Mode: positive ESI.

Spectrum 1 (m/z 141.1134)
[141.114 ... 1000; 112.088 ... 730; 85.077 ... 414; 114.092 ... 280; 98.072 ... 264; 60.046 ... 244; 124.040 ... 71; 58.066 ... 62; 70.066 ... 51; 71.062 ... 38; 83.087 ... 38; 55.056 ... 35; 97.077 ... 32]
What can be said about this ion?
Fragments with one fitting formula: 85.077 C4H9N2+. Formula: undetermined. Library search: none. Retention 253 s.

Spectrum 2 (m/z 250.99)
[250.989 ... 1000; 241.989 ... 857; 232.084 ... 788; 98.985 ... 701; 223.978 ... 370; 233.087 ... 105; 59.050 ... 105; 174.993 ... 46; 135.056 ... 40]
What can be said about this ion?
Reads as inorganic or metal-containing ion. This scan alone may not settle the call. Retention 254 s.

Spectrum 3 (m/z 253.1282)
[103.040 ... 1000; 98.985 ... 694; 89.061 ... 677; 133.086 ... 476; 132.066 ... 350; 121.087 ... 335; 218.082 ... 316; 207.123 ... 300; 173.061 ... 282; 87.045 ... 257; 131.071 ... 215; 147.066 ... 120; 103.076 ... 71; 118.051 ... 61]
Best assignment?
Fragments with one fitting formula: 133.086 C6H13O3+, 132.066 C5H10NO3+, 131.071 C6H11O3+, 121.087 C5H13O3+, 118.051 C4H8NO3+, 103.076 C5H11O2+, 103.040 C4H7O3+, 89.061 C4H9O2+, 87.045 C4H7O2+. Commonly read as 133.086 (polyethylene glycol unit), 89.061 (polyethylene glycol unit), though other structures fit. Formula: undetermined. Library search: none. Retention 258 s.

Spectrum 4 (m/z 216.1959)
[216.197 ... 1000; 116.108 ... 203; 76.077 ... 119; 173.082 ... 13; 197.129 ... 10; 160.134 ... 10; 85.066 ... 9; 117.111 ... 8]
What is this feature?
Fragments with one fitting formula: 116.108 C6H14NO+, 76.077 C3H10NO+. Formula: undetermined. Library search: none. Retention 259 s.

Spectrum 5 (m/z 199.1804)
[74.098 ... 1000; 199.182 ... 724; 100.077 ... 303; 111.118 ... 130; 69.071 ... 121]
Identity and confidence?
Fragments with one fitting formula: 111.118 C8H15+, 100.077 C5H10NO+, 74.098 C4H12N+, 69.071 C5H9+. Formula: undetermined. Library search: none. Retention 259 s.

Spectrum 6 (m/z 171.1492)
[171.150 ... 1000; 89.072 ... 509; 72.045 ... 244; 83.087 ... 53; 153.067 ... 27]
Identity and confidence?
Fragments with one fitting formula: 89.072 C3H9N2O+, 83.087 C6H11+, 72.045 C3H6NO+. Formula: undetermined. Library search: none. Retention 261 s.

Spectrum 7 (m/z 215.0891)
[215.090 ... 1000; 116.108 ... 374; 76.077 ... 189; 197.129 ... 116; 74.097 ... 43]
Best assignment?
Formula: undetermined. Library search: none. Retention 263 s.

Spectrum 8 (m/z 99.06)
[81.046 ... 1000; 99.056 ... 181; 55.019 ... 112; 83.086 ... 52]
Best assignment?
Formula: undetermined. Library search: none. Retention 264 s.

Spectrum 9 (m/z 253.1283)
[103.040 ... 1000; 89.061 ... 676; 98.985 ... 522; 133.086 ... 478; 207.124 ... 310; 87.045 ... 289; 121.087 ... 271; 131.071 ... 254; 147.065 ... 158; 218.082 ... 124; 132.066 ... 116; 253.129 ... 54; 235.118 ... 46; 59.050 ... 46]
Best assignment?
Fragments with one fitting formula: 133.086 C6H13O3+, 132.066 C5H10NO3+, 131.071 C6H11O3+, 121.087 C5H13O3+, 103.040 C4H7O3+, 89.061 C4H9O2+, 87.045 C4H7O2+. Commonly read as 133.086 (polyethylene glycol unit), 89.061 (polyethylene glycol unit), though other structures fit. Formula: undetermined. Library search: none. Retention 268 s.

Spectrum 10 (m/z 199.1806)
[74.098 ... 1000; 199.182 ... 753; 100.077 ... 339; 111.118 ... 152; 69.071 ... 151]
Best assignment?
Fragments with one fitting formula: 111.118 C8H15+, 100.077 C5H10NO+, 74.098 C4H12N+. Formula: undetermined. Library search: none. Retention 270 s.

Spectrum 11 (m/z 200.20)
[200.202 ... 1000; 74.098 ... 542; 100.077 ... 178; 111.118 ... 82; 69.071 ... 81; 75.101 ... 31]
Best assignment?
Fragments with one fitting formula: 111.118 C8H15+, 100.077 C5H10NO+, 74.098 C4H12N+, 69.071 C5H9+. Formula: undetermined. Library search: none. Retention 270 s.

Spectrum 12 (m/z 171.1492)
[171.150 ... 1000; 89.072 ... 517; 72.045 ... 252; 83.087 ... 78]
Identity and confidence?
Fragments with one fitting formula: 89.072 C3H9N2O+, 83.087 C6H11+, 72.045 C3H6NO+. Formula: undetermined. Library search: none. Retention 271 s.

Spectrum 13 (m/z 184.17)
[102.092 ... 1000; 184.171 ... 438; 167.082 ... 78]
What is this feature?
Fragments with one fitting formula: 102.092 C5H12NO+. Formula: undetermined. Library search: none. Retention 272 s.

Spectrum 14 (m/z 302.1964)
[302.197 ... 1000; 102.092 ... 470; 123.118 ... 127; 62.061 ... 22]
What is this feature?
Fragments with one fitting formula: 123.118 C9H15+, 102.092 C5H12NO+. Formula: undetermined. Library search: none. Retention 273 s.

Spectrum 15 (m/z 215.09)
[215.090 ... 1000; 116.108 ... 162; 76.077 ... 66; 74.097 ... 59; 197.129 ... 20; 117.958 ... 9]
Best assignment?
Fragments with one fitting formula: 76.077 C3H10NO+. Formula: undetermined. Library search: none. Retention 274 s.

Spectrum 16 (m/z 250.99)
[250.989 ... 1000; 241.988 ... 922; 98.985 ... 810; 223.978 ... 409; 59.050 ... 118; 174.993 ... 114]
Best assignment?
Reads as inorganic or metal-containing ion. Retention 277 s.

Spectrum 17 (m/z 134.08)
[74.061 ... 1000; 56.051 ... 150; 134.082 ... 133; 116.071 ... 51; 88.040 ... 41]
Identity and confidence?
Fragments with one fitting formula: 116.071 C5H10NO2+. Formula: undetermined. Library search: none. Retention 277 s.

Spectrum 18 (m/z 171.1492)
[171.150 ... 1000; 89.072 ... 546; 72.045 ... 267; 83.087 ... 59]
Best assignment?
Fragments with one fitting formula: 89.072 C3H9N2O+, 83.087 C6H11+, 72.045 C3H6NO+. Formula: undetermined. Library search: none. Retention 282 s.

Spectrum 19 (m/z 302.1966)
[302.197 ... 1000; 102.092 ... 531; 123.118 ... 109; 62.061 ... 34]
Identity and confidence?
Fragments with one fitting formula: 123.118 C9H15+, 102.092 C5H12NO+. Formula: undetermined. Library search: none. Retention 283 s.

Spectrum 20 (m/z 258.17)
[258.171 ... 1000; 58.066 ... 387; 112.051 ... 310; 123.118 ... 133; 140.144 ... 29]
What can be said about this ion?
Fragments with one fitting formula: 140.144 C9H18N+, 123.118 C9H15+. Formula: undetermined. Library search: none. Retention 283 s.

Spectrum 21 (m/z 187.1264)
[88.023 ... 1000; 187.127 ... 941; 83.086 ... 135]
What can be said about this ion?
Fragments with one fitting formula: 83.086 C6H11+. Formula: undetermined. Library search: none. Retention 285 s.

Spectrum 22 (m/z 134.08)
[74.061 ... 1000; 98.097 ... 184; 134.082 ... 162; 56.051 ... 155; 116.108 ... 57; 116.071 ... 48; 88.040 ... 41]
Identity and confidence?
Formula: undetermined. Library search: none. Retention 288 s.

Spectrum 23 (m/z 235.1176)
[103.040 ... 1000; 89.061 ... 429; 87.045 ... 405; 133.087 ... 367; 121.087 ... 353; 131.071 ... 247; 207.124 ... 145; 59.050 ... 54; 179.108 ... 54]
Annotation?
Fragments with one fitting formula: 133.087 C6H13O3+, 131.071 C6H11O3+, 121.087 C5H13O3+, 103.040 C4H7O3+, 89.061 C4H9O2+, 87.045 C4H7O2+, 59.050 C3H7O+. Commonly read as 133.087 (polyethylene glycol unit), 89.061 (polyethylene glycol unit), though other structures fit. Formula: undetermined. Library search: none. Retention 288 s.

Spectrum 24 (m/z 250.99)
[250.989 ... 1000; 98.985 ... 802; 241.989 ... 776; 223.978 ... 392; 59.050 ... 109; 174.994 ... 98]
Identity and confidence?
Reads as inorganic or metal-containing ion. Retention 289 s.

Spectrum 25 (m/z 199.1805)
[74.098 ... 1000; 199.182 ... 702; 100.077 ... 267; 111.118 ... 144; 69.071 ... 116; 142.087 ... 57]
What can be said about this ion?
Fragments with one fitting formula: 111.118 C8H15+, 100.077 C5H10NO+, 74.098 C4H12N+, 69.071 C5H9+. Formula: undetermined. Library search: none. Retention 291 s.

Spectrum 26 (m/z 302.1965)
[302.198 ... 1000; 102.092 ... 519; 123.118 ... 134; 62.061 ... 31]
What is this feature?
Fragments with one fitting formula: 123.118 C9H15+, 102.092 C5H12NO+. Formula: undetermined. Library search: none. Retention 293 s.

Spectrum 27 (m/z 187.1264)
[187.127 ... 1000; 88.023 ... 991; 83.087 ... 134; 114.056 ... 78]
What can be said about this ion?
Fragments with one fitting formula: 83.087 C6H11+. Formula: undetermined. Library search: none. Retention 296 s.

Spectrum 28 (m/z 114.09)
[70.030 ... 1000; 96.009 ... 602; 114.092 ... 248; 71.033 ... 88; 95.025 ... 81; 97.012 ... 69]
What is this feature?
Formula: undetermined. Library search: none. Retention 299 s.

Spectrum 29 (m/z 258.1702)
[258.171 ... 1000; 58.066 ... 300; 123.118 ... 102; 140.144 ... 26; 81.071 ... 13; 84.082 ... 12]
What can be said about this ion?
Fragments with one fitting formula: 140.144 C9H18N+, 123.118 C9H15+. Formula: undetermined. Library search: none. Retention 304 s.

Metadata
Source: Mycobacterium_sp
MS platform: Q Exactive
Preparation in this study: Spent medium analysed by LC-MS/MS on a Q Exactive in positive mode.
Material: spent medium
Strain: URHB0044
Treatment: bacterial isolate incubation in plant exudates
Method: Q Exactive, positive mode, LC-MS/MS
Data set: Avena isolates exudates uptake
MassIVE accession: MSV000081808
